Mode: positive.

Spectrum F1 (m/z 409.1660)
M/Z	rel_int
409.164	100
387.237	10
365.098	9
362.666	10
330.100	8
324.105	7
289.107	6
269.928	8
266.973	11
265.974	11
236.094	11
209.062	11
The ion is C22H26NaO6+. This ion alone may not settle the call. Eluted at 4.0 min.

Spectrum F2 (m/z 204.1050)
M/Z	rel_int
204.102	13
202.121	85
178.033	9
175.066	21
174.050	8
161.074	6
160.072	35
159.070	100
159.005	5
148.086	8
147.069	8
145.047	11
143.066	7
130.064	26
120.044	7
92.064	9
Ion formula probably C12H14NO2+. Much of the strong signal is not assigned to this ion. Eluted at 2.9 min.

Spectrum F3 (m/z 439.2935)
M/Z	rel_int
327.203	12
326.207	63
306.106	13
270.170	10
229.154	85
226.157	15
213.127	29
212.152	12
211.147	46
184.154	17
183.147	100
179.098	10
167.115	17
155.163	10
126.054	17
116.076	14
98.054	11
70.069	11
Ion formula probably C22H39N4O5+. (p = 0.55). Eluted at 2.4 min.
Fragment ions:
126.054 C6H8NO2+
167.115 C4H15N4O3+
211.147 C16H19+
213.127 C15H17O+
229.154 C11H21N2O3+
270.170 C14H24NO4+
327.203 C15H27N4O4+
Ranked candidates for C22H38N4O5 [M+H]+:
0.05 CC(C)CC(N)C(=O)N1CCCC1C(=O)N1CCCC1C(=O)NC(CC(C)C)C(=O)O
0.04 CCC(C)C(N)C(=O)N1CCCC1C(=O)N1CCCC1C(=O)NC(C(=O)O)C(C)CC (in silico)
0.03 CCC(C)C(N)C(=O)N1CCCC1C(=O)N1CCCC1C(=O)NC(CC(C)C)C(=O)O (in silico)
0.88 none of these

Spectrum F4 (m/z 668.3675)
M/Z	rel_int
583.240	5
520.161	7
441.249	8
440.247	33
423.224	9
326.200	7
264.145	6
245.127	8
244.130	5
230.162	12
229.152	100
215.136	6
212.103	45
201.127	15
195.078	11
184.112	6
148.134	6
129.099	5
Likely formula C30H49N7O10 ([M+H]+, ion C30H50N7O10+). This scan alone may not settle the call. (p = 0.81). Eluted at 2.6 min.
Fragment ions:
148.134 C7H18NO2+
184.112 C13H14N+
195.078 C9H11N2O3+
201.127 C14H17O+
212.103 C9H14N3O3+
229.152 C11H21N2O3+
230.162 C9H20N5O2+

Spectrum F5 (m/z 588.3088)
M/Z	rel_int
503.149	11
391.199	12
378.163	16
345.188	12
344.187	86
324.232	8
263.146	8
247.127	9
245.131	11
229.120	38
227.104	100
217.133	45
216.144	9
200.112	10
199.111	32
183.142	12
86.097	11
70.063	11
Likely formula C29H41N5O8 ([M+H]+, ion C29H42N5O8+). This scan alone may not settle the call. (p = 0.82). Eluted at 2.7 min.
Fragment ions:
86.097 C5H12N+
199.111 C14H15O+
216.144 C8H18N5O2+
217.133 C13H17N2O+
245.131 C19H17+
247.127 C10H19N2O5+
263.146 C12H23O6+
324.232 C22H30NO+
344.187 C20H26NO4+

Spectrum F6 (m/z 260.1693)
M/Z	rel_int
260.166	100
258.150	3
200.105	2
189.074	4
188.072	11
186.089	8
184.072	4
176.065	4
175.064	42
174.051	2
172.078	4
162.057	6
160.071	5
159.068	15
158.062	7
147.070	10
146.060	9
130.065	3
Probably not a sample metabolite as such: calcium adduct ion, CaC15H26N+. This scan alone may not settle the call. (p = 0.68). Eluted at 3.7 min.

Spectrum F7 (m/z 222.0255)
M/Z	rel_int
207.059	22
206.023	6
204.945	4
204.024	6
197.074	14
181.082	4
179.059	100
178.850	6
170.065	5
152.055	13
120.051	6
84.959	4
Probably not a sample metabolite as such: calcium adduct ion, CaC9H12NOS+. (p = 0.74). Eluted at 3.4 min.

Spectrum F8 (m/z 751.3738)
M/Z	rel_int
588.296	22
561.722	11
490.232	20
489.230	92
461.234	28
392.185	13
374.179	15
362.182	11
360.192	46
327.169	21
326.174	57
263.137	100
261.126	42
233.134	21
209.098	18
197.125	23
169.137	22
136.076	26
[M+H]+ of C38H50N6O10; a weak lead is CC(C)C(NC(=O)C1CCCN1C(=O)C(N)Cc1ccc(O)cc1)C(=O)NC(CCC(=O)O)C(=O)N1CCCC1C(=O)NC(Cc1ccccc1)C(=O)O or something close to it. This scan alone may not settle the call. (p = 0.59). Eluted at 2.8 min.
Fragment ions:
136.076 C8H10NO+
197.125 C5H17N4O4+
Ranked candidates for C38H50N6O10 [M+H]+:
0.59 CC(C)C(NC(=O)C1CCCN1C(=O)C(N)Cc1ccc(O)cc1)C(=O)NC(CCC(=O)O)C(=O)N1CCCC1C(=O)NC(Cc1ccccc1)C(=O)O
0.41 none of these

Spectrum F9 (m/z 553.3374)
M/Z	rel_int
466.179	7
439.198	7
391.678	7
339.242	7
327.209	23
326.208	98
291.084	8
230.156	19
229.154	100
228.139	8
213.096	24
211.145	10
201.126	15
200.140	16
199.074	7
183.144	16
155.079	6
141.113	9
Likely formula C26H44N6O7 ([M+H]+, ion C26H45N6O7+). This scan alone may not settle the call. (p = 0.76). Eluted at 2.7 min.
Fragment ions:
141.113 C6H13N4+
200.140 C9H18N3O2+
211.145 C11H19N2O2+
228.139 C15H18NO+
229.154 C11H21N2O3+
439.198 C18H27N6O7+
Ranked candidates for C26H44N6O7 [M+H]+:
0.25 CCC(C)C(NC(=O)C(N)CC(N)=O)C(=O)N1CCCC1C(=O)N1CCCC1C(=O)NC(CC(C)C)C(=O)O
0.07 CCC(C)C(NC(=O)C1CCCN1C(=O)C1CCCN1C(=O)C(NC(=O)C(N)CC(N)=O)C(C)CC)C(=O)O (in silico)
0.68 none of these

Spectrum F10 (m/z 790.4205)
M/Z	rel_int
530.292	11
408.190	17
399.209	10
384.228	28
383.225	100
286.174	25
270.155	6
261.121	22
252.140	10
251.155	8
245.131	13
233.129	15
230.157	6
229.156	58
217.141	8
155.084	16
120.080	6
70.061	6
[M+H]+ of C41H55N7O9; a weak lead is CCC(C)C(NC(=O)C1CCCN1C(=O)CNC(=O)C1CCCN1C(=O)C(Cc1ccccc1)NC(=O)C1CCCN1C(=O)C(N)Cc1ccc(O)cc1)C(=O)O or something close to it. This scan alone may not settle the call. (p = 0.50). Eluted at 3.0 min.
Fragment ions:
120.080 C8H10N+
155.084 C12H11+
233.129 C13H17N2O2+
251.155 C17H19N2+
Ranked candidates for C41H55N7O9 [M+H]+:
0.50 CCC(C)C(NC(=O)C1CCCN1C(=O)CNC(=O)C1CCCN1C(=O)C(Cc1ccccc1)NC(=O)C1CCCN1C(=O)C(N)Cc1ccc(O)cc1)C(=O)O
0.50 none of these

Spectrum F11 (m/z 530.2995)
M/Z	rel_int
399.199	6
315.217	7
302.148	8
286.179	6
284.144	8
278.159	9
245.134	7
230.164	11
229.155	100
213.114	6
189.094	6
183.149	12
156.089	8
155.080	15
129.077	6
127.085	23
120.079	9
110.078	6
Ion formula probably C27H40N5O6+. This scan alone may not settle the call. (p = 0.69). Eluted at 2.6 min.
Fragment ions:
120.079 C8H10N+
129.077 C4H9N4O+
155.080 C7H11N2O2+
156.089 C5H10N5O+
183.149 C10H19N2O+
229.155 C11H21N2O3+
230.164 C14H20N3+
245.134 C19H17+
284.144 C21H18N+
399.199 C21H27N4O4+
Ranked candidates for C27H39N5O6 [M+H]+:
0.23 CCC(C)C(NC(=O)C1CCCN1C(=O)CNC(=O)C1CCCN1C(=O)C(N)Cc1ccccc1)C(=O)O
0.05 CC(C)CC(NC(=O)C1CCCN1C(=O)CNC(=O)C1CCCN1C(=O)C(N)Cc1ccccc1)C(=O)O (in silico)
0.72 none of these

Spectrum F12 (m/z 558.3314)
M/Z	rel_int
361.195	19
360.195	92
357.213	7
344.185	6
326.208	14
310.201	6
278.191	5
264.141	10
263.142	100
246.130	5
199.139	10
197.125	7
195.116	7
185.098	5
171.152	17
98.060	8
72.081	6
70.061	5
[M+H]+ of C29H43N5O6; probably CC(C)C(N)C(=O)NC(C(=O)N1CCCC1C(=O)N1CCCC1C(=O)NC(Cc1ccccc1)C(=O)O)C(C)C or a near isomer. Class: Polypeptides. (p = 0.75). Eluted at 2.7 min.
Fragment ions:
72.081 C4H10N+
98.060 C5H8NO+
195.116 C15H15+
197.125 C5H17N4O4+
246.130 C18H16N+
278.191 C20H24N+
360.195 C19H26N3O4+
Ranked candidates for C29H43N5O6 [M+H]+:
0.75 CC(C)C(N)C(=O)NC(C(=O)N1CCCC1C(=O)N1CCCC1C(=O)NC(Cc1ccccc1)C(=O)O)C(C)C
0.25 none of these

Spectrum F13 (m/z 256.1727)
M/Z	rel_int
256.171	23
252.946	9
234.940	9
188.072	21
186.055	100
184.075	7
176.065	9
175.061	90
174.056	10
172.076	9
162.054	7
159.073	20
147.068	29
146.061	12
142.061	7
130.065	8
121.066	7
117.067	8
Ion formula probably C17H22NO+. This scan alone may not settle the call. Much of the strong signal is not assigned to this ion. Eluted at 4.2 min.

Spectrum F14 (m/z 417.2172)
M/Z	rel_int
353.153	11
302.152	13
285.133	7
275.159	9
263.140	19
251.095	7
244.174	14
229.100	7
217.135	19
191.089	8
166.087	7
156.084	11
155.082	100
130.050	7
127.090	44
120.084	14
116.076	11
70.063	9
Ion formula probably C21H29N4O5+. This scan alone may not settle the call. (p = 0.73). Eluted at 2.5 min.
Fragment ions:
130.050 C5H8NO3+
155.082 C7H11N2O2+
166.087 C9H12NO2+
217.135 C13H17N2O+
229.100 C18H13+
275.159 C12H23N2O5+
285.133 C15H17N4O2+
353.153 C20H21N2O4+ loss of CH8N2O
Ranked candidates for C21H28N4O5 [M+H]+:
0.20 NC(Cc1ccccc1)C(=O)N1CCCC1C(=O)NCC(=O)N1CCCC1C(=O)O
0.04 NCC(=O)N1CCCC1C(=O)NC(Cc1ccccc1)C(=O)N1CCCC1C(=O)O (in silico)
0.76 none of these

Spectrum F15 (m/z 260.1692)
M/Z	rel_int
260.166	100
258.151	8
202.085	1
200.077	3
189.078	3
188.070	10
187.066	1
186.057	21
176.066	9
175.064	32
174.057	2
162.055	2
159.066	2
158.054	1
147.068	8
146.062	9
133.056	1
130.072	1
Likely formula C16H21NO2 ([M+H]+, ion C16H22NO2+). Eluted at 4.4 min.

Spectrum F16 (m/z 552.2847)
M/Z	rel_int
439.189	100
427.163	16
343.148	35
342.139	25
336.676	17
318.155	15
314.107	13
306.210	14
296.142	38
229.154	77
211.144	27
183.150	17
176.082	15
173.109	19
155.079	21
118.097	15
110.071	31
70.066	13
Ion formula probably C27H39N5NaO6+. This ion alone may not settle the call. (p = 0.54). Eluted at 2.9 min.
Fragment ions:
70.066 C4H8N+
110.071 C5H8N3+
118.097 C4H12N3O+
173.109 C11H13N2+
176.082 C9H10N3O+
183.150 C10H19N2O+

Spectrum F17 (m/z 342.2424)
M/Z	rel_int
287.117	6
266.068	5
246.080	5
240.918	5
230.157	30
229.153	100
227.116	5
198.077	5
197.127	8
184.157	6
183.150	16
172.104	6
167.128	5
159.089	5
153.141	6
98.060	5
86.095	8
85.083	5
[M+H]+ of C17H31N3O4; a weak lead is diprotin A, CCC(C)C(N)C(=O)N1CCCC1C(=O)NC(C(=O)O)C(C)CC or something close to it. This scan alone may not settle the call. (p = 0.51). Eluted at 2.5 min.
Fragment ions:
86.095 C5H12N+
98.060 C5H8NO+
183.150 C10H19N2O+
197.127 C10H17N2O2+
198.077 C9H12NO4+
229.153 C11H21N2O3+
Ranked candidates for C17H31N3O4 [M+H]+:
0.17 diprotin A, CCC(C)C(N)C(=O)N1CCCC1C(=O)NC(C(=O)O)C(C)CC
0.83 none of these

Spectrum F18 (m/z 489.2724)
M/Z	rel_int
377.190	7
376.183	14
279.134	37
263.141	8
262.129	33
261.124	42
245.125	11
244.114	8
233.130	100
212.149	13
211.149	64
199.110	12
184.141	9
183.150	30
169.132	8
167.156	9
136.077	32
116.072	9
[M+H]+ of C25H36N4O6; a weak lead is CC(C)CC(N)C(=O)N1CCCC1C(=O)NC(Cc1ccc(O)cc1)C(=O)N1CCCC1C(=O)O or something close to it. Class: Polypeptides. This scan alone may not settle the call. (p = 0.51). Eluted at 2.5 min.
Fragment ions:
116.072 C5H10NO2+
136.077 C8H10NO+
169.132 C9H17N2O+
183.150 C10H19N2O+
211.149 C16H19+
244.114 C18H14N+
245.125 C9H17N4O4+
261.124 C14H17N2O3+
262.129 C11H20NO6+
279.134 C14H19N2O4+
376.183 C19H26N3O5+
377.190 C23H25N2O3+
Ranked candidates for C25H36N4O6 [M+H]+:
0.27 CC(C)CC(N)C(=O)N1CCCC1C(=O)NC(Cc1ccc(O)cc1)C(=O)N1CCCC1C(=O)O
0.04 CCC(C)C(N)C(=O)N1CCCC1C(=O)NC(Cc1ccc(O)cc1)C(=O)N1CCCC1C(=O)O (in silico)
0.69 none of these

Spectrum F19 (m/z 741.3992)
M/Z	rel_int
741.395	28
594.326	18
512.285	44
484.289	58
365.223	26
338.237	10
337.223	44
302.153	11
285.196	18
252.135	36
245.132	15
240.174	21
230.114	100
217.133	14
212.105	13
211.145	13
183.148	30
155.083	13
Ion formula probably C36H53N8O9+. This scan alone may not settle the call. (p = 0.66). Eluted at 2.6 min.
Fragment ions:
155.083 C7H11N2O2+
183.148 C10H19N2O+
211.145 C11H19N2O2+
217.133 C13H17N2O+
240.174 C17H22N+
252.135 C12H18N3O3+
741.395 precursor
Ranked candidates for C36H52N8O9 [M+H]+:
0.39 CCC(C)C(NC(=O)C1CCCN1C(=O)CNC(=O)C1CCCN1C(=O)C(N)Cc1ccccc1)C(=O)N1CCCC1C(=O)NC(CC(N)=O)C(=O)O
0.61 none of these

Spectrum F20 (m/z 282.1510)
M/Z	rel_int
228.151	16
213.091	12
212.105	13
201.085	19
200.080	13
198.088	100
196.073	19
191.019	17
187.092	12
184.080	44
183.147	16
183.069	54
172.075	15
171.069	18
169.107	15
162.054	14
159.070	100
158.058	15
Ion formula probably C18H20NO2+. Much of the strong signal is not assigned to this ion. Eluted at 4.3 min.

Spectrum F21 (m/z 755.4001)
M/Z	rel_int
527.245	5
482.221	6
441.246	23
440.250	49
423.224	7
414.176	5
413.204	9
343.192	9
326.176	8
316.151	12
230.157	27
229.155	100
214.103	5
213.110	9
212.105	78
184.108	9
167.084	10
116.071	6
Likely formula C33H54N8O12 ([M+H]+, ion C33H55N8O12+). (p = 0.87). Eluted at 2.6 min.
Fragment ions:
116.071 C5H10NO2+
167.084 C13H11+
184.108 C8H14N3O2+
229.155 C11H21N2O3+

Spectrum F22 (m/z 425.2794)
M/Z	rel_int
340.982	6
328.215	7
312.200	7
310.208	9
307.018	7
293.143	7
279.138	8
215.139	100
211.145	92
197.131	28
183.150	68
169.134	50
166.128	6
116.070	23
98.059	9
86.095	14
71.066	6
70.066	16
Likely formula C21H36N4O5 ([M+H]+, ion C21H37N4O5+). This scan alone may not settle the call. (p = 0.87). Eluted at 2.5 min.
Fragment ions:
70.066 C4H8N+
86.095 C5H12N+
98.059 C5H8NO+
116.070 C5H10NO2+
169.134 C9H17N2O+
183.150 C10H19N2O+
197.131 C15H17+
211.145 C11H19N2O2+
215.139 C10H19N2O3+
Ranked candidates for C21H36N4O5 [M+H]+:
0.12 CC(C)CC(N)C(=O)N1CCCC1C(=O)NC(C(=O)N1CCCC1C(=O)O)C(C)C (in silico)
0.04 CCC(C)C(N)C(=O)N1CCCC1C(=O)NC(C(=O)N1CCCC1C(=O)O)C(C)C (in silico)
0.84 none of these

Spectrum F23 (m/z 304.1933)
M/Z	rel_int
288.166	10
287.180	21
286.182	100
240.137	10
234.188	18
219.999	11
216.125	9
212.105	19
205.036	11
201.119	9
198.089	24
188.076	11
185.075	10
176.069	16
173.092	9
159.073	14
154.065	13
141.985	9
Ion formula probably C18H26NO3+. This scan alone may not settle the call. Much of the strong signal is not assigned to this ion. Eluted at 3.6 min.

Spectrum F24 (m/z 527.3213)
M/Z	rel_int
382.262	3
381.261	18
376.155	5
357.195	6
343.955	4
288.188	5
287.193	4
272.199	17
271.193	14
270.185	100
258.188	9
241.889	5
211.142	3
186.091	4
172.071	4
[M+Na]+ of C26H48O9; a weak lead is Rha-C10-C10, CCCCCCCC(CC(=O)O)OC(=O)CC(CCCCCCC)OC1OC(C)C(O)C(O)C1O or something close to it. (p = 0.64). Eluted at 4.3 min.
Fragment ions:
271.193 C15H27O4+
357.195 C18H29O7+
381.261 C20H38NaO5+
Ranked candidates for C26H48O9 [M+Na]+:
0.64 Rha-C10-C10, CCCCCCCC(CC(=O)O)OC(=O)CC(CCCCCCC)OC1OC(C)C(O)C(O)C1O
0.36 none of these

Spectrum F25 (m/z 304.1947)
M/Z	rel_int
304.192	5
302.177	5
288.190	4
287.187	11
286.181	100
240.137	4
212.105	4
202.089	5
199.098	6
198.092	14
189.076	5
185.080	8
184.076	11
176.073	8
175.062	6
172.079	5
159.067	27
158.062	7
Ion formula probably C18H26NO3+. (p = 0.61). Eluted at 4.0 min.
Fragment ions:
240.137 C16H18NO+ loss of C2H8O2
286.181 C18H24NO2+ loss of H2O
304.192 precursor

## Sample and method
Organism or sample type: Pseudomonas aeruginosa
Mass spectrometer: microTOF LC
Study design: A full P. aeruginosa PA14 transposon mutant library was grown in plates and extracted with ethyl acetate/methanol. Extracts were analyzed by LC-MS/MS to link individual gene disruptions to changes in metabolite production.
Strain: PA14
Genotype: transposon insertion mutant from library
Extract: ethyl acetate/methanol
Study: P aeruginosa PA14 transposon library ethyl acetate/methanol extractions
